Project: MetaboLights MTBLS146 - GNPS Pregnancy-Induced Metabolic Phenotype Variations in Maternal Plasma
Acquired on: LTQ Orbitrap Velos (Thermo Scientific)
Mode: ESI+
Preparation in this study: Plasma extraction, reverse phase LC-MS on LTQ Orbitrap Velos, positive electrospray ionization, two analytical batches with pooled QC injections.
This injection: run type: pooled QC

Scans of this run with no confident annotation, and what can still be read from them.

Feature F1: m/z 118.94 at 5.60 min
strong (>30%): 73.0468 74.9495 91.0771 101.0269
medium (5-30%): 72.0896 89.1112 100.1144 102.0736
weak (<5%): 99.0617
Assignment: Reads as inorganic or metal-containing ion. This scan alone may not settle the call.

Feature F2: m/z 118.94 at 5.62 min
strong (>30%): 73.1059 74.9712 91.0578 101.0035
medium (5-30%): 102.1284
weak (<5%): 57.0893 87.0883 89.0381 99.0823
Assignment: Reads as inorganic or metal-containing ion. This scan alone may not settle the call.

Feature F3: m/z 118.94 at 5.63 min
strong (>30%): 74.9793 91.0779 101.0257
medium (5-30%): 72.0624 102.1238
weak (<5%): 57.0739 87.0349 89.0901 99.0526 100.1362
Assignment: Reads as inorganic or metal-containing ion. This scan alone may not settle the call.

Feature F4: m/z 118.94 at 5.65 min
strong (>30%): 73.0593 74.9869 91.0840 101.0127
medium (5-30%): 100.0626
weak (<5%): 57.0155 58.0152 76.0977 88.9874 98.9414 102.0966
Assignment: Reads as inorganic or metal-containing ion. This scan alone may not settle the call.

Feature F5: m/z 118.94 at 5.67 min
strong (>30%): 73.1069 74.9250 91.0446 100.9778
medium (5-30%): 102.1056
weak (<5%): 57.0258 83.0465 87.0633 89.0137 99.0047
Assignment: Reads as inorganic or metal-containing ion. This scan alone may not settle the call.

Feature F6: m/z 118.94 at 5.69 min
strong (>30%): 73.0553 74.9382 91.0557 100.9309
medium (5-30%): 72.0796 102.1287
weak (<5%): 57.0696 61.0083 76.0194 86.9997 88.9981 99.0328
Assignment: Reads as inorganic or metal-containing ion. This scan alone may not settle the call.

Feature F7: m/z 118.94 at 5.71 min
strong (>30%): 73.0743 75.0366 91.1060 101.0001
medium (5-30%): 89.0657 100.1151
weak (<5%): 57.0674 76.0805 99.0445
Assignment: Reads as inorganic or metal-containing ion. This scan alone may not settle the call.

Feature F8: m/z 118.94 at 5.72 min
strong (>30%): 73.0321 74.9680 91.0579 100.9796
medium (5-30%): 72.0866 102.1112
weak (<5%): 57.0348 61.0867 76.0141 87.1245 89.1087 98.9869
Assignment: Reads as inorganic or metal-containing ion.

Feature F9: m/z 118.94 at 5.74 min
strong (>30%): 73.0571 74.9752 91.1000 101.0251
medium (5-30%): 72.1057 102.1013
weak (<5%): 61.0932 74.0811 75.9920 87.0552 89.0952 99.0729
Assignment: Reads as inorganic or metal-containing ion. This scan alone may not settle the call.

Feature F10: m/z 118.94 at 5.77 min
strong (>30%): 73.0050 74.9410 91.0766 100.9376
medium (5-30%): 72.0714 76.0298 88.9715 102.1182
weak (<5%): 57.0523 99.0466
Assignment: Reads as inorganic or metal-containing ion. This scan alone may not settle the call.

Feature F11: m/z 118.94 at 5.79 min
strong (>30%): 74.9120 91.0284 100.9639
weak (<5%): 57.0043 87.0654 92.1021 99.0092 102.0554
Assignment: Reads as inorganic or metal-containing ion. This scan alone may not settle the call.

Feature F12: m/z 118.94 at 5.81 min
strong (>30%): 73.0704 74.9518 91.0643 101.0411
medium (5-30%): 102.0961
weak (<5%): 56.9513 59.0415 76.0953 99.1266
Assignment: Reads as inorganic or metal-containing ion. This scan alone may not settle the call.

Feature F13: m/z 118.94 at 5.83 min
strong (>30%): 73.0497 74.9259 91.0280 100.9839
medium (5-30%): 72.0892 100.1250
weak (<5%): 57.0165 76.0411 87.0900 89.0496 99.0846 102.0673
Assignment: Reads as inorganic or metal-containing ion. This scan alone may not settle the call.

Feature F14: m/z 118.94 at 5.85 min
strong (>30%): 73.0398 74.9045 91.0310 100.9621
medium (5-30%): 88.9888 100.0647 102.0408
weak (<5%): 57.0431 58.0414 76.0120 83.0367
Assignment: Reads as inorganic or metal-containing ion. This scan alone may not settle the call.

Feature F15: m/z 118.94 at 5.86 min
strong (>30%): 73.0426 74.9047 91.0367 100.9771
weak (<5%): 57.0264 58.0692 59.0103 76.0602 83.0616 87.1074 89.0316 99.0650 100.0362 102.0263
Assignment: Reads as inorganic or metal-containing ion. This scan alone may not settle the call.

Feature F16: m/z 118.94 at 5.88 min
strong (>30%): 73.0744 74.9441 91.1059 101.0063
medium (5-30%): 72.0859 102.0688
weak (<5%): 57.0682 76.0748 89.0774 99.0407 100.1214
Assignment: Reads as inorganic or metal-containing ion. This scan alone may not settle the call.

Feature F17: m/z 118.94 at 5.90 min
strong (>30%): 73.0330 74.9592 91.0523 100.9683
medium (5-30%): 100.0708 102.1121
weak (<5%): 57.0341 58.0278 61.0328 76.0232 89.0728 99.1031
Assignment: Reads as inorganic or metal-containing ion. This scan alone may not settle the call.

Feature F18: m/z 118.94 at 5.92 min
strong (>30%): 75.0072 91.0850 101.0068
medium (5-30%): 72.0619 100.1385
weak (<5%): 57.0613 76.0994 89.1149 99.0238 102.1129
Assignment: Reads as inorganic or metal-containing ion. This scan alone may not settle the call.

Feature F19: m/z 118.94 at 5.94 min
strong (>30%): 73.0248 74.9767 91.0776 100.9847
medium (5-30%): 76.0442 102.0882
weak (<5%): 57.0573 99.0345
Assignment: Reads as inorganic or metal-containing ion. This scan alone may not settle the call.

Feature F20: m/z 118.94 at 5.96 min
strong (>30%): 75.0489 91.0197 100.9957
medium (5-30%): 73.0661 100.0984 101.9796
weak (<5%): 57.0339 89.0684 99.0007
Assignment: Reads as inorganic or metal-containing ion. This scan alone may not settle the call.

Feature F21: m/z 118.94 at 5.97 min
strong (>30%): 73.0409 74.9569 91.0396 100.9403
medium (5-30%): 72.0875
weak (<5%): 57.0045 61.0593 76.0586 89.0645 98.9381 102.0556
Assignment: Reads as inorganic or metal-containing ion.

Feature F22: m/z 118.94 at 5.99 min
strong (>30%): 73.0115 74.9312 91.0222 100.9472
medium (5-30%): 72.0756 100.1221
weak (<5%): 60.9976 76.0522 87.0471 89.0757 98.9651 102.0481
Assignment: Reads as inorganic or metal-containing ion. This scan alone may not settle the call.

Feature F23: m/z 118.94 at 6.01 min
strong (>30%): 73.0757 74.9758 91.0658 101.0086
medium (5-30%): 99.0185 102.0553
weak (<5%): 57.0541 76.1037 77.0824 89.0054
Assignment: Reads as inorganic or metal-containing ion. This scan alone may not settle the call.

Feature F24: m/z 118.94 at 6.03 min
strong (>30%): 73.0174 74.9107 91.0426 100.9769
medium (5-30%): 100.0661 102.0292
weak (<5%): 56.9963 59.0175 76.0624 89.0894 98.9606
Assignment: Reads as inorganic or metal-containing ion. This scan alone may not settle the call.

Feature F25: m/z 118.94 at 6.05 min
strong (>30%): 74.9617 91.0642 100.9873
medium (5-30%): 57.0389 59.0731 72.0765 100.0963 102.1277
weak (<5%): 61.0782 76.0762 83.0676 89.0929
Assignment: Reads as inorganic or metal-containing ion. This scan alone may not settle the call.

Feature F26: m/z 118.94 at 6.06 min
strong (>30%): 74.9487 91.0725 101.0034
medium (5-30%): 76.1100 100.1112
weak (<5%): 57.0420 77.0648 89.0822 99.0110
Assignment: Reads as inorganic or metal-containing ion. This scan alone may not settle the call.

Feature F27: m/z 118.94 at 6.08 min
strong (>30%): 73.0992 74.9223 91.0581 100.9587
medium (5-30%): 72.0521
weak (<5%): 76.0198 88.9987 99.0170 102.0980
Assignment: Reads as inorganic or metal-containing ion.

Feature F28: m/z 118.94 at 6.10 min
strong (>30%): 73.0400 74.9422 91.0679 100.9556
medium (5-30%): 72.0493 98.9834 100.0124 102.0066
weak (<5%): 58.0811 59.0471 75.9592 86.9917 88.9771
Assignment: Reads as inorganic or metal-containing ion. This scan alone may not settle the call.

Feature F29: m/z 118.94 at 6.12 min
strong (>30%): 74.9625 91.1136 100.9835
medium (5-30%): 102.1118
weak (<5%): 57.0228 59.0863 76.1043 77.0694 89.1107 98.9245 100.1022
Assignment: Reads as inorganic or metal-containing ion. This scan alone may not settle the call.
